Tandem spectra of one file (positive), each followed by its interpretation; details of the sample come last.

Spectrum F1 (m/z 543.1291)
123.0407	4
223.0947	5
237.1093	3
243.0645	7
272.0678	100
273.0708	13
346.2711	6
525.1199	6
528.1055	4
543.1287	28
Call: The ion at 272.0678 would be the monomer if this is a proton-bound dimer. No formula scored well. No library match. RT 328 s.

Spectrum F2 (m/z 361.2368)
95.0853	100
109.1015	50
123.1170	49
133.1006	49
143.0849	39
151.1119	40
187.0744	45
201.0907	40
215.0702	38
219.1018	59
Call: Ion C22H33O4+, likely [M+H]+ of C22H32O4; structure open. Estimated probability 0.78. RT 329 s.
Fragment ions: 95.0853: C7H11+; 109.1015: C8H13+; 123.1170: C9H15+; 133.1006: C10H13+; 143.0849: C11H11+; 151.1119: C10H15O+; 187.0744: C12H11O2+; 201.0907: C13H13O2+; 219.1018: C13H15O3+

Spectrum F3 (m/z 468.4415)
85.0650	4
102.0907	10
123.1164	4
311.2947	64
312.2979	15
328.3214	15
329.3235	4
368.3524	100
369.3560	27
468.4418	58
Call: [M+H]+ of C29H57NO3; a weak lead is CCCCCCCCCCCCCCCCCC(=O)OCCN1C(C)(C)CC(O)CC1(C)C or something close to it. Likely class: Fatty Acyls. Estimated probability 0.63. RT 332 s.
Possible structures for C29H57NO3 [M+H]+ (probability): CCCCCCCCCCCCCCCCCC(=O)OCCN1C(C)(C)CC(O)CC1(C)C (0.63); not listed (0.37)
Fragment ions: 102.0907: C5H12NO+; 123.1164: C9H15+; 311.2947: C20H39O2+; 368.3524: C23H46NO2+; 468.4418: C29H58NO3+ (precursor)

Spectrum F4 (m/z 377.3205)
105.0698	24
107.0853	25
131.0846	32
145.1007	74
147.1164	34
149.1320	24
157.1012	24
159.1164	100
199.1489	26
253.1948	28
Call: Best ion formula, uncertain: C28H41+. This scan alone may not settle the call. Estimated probability 0.73. RT 336 s.
Fragment ions: 105.0698: C8H9+; 107.0853: C8H11+; 131.0846: C10H11+; 145.1007: C11H13+; 147.1164: C11H15+; 149.1320: C11H17+; 157.1012: C12H13+; 159.1164: C12H15+; 253.1948: C19H25+

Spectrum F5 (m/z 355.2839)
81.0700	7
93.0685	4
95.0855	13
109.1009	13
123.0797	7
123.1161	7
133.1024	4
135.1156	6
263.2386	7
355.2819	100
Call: Ion C21H39O4+, likely [M+H]+ of C21H38O4; structure open. Likely class: Fatty Acyls. Estimated probability 0.93. RT 347 s.
Fragment ions: 81.0700: C6H9+; 95.0855: C7H11+; 109.1009: C8H13+; 123.0797: C8H11O+; 123.1161: C9H15+; 135.1156: C10H15+; 355.2819: C21H39O4+ (precursor)

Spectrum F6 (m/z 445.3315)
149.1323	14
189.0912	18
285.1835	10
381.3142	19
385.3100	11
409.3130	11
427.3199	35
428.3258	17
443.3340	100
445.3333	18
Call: Ion C28H45O4+, likely [M+H]+ of C28H44O4; structure open. RT 351 s.

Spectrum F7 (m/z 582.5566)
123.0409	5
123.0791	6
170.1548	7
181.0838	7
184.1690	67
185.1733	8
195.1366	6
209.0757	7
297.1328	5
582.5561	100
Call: Best ion formula, uncertain: C35H72N3O3+. This scan alone may not settle the call. Estimated probability 0.72. RT 351 s.
Fragment ions: 184.1690: C11H22NO+; 195.1366: C12H19O2+; 582.5561: C35H72N3O3+ (precursor)

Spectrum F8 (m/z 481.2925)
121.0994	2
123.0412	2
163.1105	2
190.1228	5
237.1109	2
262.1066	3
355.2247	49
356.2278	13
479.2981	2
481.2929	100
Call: Best ion formula, uncertain: C28H42NaO5+. Estimated probability 0.56. RT 358 s.
Possible structures for C28H42O5 [M+Na]+ (probability): Chaxine B, CC(C)C(C)C=CC(C)C1CCC2C(=CC(=O)OC3(C)CCC(O)CC3=O)C(=O)CCC21C (0.17); not listed (0.83)
Fragment ions: 163.1105: C11H15O+; 355.2247: C23H31O3+; 481.2929: C28H42NaO5+ (precursor)

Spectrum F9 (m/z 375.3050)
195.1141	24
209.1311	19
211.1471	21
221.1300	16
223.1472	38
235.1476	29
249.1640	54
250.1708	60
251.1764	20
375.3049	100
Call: Best ion formula, uncertain: C28H39+. This ion alone may not settle the call. Estimated probability 0.67. RT 366 s.
Fragment ions: 209.1311: C16H17+; 211.1471: C16H19+; 223.1472: C17H19+; 235.1476: C18H19+; 249.1640: C19H21+; 250.1708: C19H22+•; 375.3049: C28H39+ (precursor)

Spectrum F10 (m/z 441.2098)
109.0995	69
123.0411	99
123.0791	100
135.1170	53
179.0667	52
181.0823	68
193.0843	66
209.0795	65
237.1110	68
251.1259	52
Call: Ion C20H34NaO9+, likely [M+Na]+ of C20H34O9; structure open. This scan alone may not settle the call. Estimated probability 0.80. RT 368 s.
Fragment ions: 123.0411: C5H8NaO2+; 123.0791: C8H11O+; 135.1170: C10H15+; 179.0667: C8H12NaO3+; 181.0823: C8H14NaO3+; 209.0795: C11H13O4+; 237.1110: C13H17O4+

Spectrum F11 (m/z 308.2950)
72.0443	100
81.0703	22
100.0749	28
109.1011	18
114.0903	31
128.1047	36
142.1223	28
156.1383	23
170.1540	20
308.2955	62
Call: A weak lead: FA 18:2 amide of dimethylamine, C20H37NO, [M+H]+. Estimated probability 0.58. RT 373 s.
Fragment ions: 72.0443: C3H6NO+; 81.0703: C6H9+; 100.0749: C5H10NO+; 109.1011: C8H13+; 114.0903: C6H12NO+; 142.1223: C8H16NO+; 156.1383: C9H18NO+; 170.1540: C10H20NO+; 308.2955: C20H38NO+ (precursor)

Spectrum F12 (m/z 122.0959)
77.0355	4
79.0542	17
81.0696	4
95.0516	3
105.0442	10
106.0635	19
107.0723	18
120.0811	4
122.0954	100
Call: Ion C8H12N+, likely [M+H]+ of C8H11N; structure open. RT 373 s.

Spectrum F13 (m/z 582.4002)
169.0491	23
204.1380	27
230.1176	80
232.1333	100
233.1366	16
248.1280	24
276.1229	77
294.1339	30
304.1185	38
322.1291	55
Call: Low-mass fragments fit 169.0491 C8H9O4+. No formula scored well. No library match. RT 377 s.

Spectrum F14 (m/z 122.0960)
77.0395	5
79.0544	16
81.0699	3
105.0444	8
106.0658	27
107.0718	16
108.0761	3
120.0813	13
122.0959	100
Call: Best ion formula, uncertain: C8H12N+. This scan alone may not settle the call. Estimated probability 0.55. RT 387 s.
Possible structures for C8H11N [M+H]+ (probability): 2,4,6-Trimethylpyridine, Cc1cc(C)nc(C)c1 (0.17); not listed (0.83)
Fragment ions: 79.0544: C6H7+ loss of C2H5N; 81.0699: C6H9+ loss of C2H3N; 106.0658: C7H8N+ loss of CH4; 107.0718: C7H9N+•; 122.0959: C8H12N+ (precursor)

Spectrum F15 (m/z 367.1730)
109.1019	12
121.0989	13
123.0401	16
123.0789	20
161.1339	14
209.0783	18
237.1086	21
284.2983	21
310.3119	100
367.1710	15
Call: Best ion formula, uncertain: C17H28NaO7+. This spectrum alone may not be enough to confirm it. RT 389 s.

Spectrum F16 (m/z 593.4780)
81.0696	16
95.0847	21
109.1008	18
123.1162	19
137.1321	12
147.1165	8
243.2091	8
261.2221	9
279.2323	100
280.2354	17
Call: Composition C36H65O6+; not identified further. RT 390 s.

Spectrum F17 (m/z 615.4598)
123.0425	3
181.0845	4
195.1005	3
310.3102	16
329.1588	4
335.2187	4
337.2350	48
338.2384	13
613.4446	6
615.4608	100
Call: Best ion formula, uncertain: C36H64NaO6+. This scan alone may not settle the call. Estimated probability 0.75. RT 390 s.
Fragment ions: 181.0845: C10H13O3+; 195.1005: C11H15O3+; 335.2187: C18H32NaO4+; 337.2350: C18H34NaO4+; 615.4608: C36H64NaO6+ (precursor)

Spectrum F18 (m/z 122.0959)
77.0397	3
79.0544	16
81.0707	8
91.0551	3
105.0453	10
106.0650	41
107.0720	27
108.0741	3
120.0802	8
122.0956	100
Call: Ion C8H12N+, likely [M+H]+ of C8H11N; structure open. Estimated probability 0.89. RT 394 s.
Possible structures for C8H11N [M+H]+ (probability): 2,4,6-Trimethylpyridine, Cc1cc(C)nc(C)c1 (0.21); 3,5-Xylidine, Cc1cc(C)cc(N)c1 (0.04); 2,3-Xylidine, Cc1cccc(N)c1C (0.03); 2,4-Dimethylaniline, Cc1ccc(N)c(C)c1 (0.03); not listed (0.69)
Fragment ions: 79.0544: C6H7+ loss of C2H5N; 106.0650: C7H8N+ loss of CH4; 107.0720: C7H9N+•; 122.0956: C8H12N+ (precursor)

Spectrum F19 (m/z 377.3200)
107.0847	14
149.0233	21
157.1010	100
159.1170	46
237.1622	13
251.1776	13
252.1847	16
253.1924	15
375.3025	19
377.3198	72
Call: Best ion formula, uncertain: C28H41+. Estimated probability 0.75. RT 396 s.
Fragment ions: 107.0847: C8H11+; 157.1010: C12H13+; 159.1170: C12H15+; 237.1622: C18H21+; 377.3198: C28H41+ (precursor)

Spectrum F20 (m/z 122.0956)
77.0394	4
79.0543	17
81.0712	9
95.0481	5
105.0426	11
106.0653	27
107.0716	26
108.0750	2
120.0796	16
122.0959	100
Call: Low-mass fragments fit 106.0653 C7H8N+, 79.0543 C6H7+. No formula scored well. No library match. RT 402 s.

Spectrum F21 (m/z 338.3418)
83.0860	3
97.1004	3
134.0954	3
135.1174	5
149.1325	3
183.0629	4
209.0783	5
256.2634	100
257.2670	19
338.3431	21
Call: Ion C22H44NO+, likely [M+H]+ of C22H43NO; structure open. Likely class: Fatty Acyls. Estimated probability 0.82. RT 403 s.
Possible structures for C22H43NO [M+H]+ (probability): N-cyclohexylhexadecanamide, CCCCCCCCCCCCCCCC(=O)NC1CCCCC1 (0.41); not listed (0.59)
Fragment ions: 135.1174: C10H15+; 256.2634: C16H34NO+ loss of C6H10; 338.3431: C22H44NO+ (precursor)

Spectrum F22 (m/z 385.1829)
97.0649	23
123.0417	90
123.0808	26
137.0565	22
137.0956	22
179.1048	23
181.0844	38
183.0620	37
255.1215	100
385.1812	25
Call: Low-mass fragments fit 137.0956 C9H13O+, 97.0649 C6H9O+. No formula scored well. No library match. RT 404 s.

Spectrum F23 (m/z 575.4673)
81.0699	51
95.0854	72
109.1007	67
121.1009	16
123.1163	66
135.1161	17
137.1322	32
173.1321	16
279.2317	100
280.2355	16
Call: Best ion formula, uncertain: C36H63O5+. Estimated probability 0.52. RT 407 s.
Fragment ions: 81.0699: C6H9+; 95.0854: C7H11+; 109.1007: C8H13+; 121.1009: C9H13+; 123.1163: C9H15+; 135.1161: C10H15+; 137.1322: C10H17+; 173.1321: C13H17+; 279.2317: C18H31O2+

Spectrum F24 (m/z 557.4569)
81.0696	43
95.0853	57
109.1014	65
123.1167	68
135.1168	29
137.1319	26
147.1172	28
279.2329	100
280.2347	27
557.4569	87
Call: Composition C36H61O4+; not identified further. Likely class: Fatty Acyls. Estimated probability 1.00. RT 408 s.
Fragment ions: 81.0696: C6H9+; 95.0853: C7H11+; 109.1014: C8H13+; 123.1167: C9H15+; 135.1168: C10H15+; 137.1319: C10H17+; 147.1172: C11H15+; 557.4569: C36H61O4+ (precursor)

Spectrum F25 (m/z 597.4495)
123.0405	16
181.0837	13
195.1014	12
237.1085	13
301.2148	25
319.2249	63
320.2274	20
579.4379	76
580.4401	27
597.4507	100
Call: Best ion formula, uncertain: C36H62NaO5+. This ion alone may not settle the call. Estimated probability 0.61. RT 409 s.
Fragment ions: 123.0405: C5H8NaO2+; 181.0837: C8H14NaO3+; 195.1014: C11H15O3+; 237.1085: C11H18NaO4+; 301.2148: C20H29O2+; 319.2249: C20H31O3+; 579.4379: C36H60NaO4+ loss of H2O; 597.4507: C36H62NaO5+ (precursor)

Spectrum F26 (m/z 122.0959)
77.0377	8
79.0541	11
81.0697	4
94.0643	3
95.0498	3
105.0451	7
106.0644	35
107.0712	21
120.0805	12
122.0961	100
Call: Ion C8H12N+, likely [M+H]+ of C8H11N; structure open. Estimated probability 0.89. RT 410 s.
Possible structures for C8H11N [M+H]+ (probability): 2,4,6-Trimethylpyridine, Cc1cc(C)nc(C)c1 (0.21); 3,5-Xylidine, Cc1cc(C)cc(N)c1 (0.04); 2,3-Xylidine, Cc1cccc(N)c1C (0.03); 2,4-Dimethylaniline, Cc1ccc(N)c(C)c1 (0.03); not listed (0.69)
Fragment ions: 77.0377: C6H5+ loss of C2H7N; 79.0541: C6H7+ loss of C2H5N; 81.0697: C6H9+ loss of C2H3N; 94.0643: C6H8N+ loss of C2H4; 106.0644: C7H8N+ loss of CH4; 122.0961: C8H12N+ (precursor)

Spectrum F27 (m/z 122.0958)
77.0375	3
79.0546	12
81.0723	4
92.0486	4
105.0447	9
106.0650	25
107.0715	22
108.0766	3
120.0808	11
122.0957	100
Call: Neutral losses: C2H7N to 77.0375. Low-mass fragments fit 120.0808 C8H10N+, 106.0650 C7H8N+. No formula scored well. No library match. RT 412 s.

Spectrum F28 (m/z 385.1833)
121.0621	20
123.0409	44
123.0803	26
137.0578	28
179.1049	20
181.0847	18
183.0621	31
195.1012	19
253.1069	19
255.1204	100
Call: Low-mass fragments fit 123.0803 C8H11O+. No formula scored well. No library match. RT 412 s.

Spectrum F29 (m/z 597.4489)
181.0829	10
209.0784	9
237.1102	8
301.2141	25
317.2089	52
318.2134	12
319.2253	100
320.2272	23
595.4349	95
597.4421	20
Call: Best ion formula, uncertain: C36H62NaO5+. RT 413 s.

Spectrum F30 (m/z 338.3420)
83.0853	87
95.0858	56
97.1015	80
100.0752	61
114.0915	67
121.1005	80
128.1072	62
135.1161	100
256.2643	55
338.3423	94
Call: Ion C22H44NO+, likely [M+H]+ of C22H43NO; structure open. Likely class: Fatty Acyls. Estimated probability 0.94. RT 413 s.
Fragment ions: 83.0853: C6H11+; 95.0858: C7H11+; 97.1015: C7H13+; 100.0752: C5H10NO+; 114.0915: C6H12NO+; 121.1005: C9H13+; 128.1072: C7H14NO+; 135.1161: C10H15+; 338.3423: C22H44NO+ (precursor)

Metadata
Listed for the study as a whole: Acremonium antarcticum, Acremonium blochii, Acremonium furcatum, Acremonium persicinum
Mass spectrometer: impact HD
Preparation in this study: Fungi grown on Cheerios-based medium, extracted, analysed by LC-MS/MS on a Bruker impact HD QTOF.
This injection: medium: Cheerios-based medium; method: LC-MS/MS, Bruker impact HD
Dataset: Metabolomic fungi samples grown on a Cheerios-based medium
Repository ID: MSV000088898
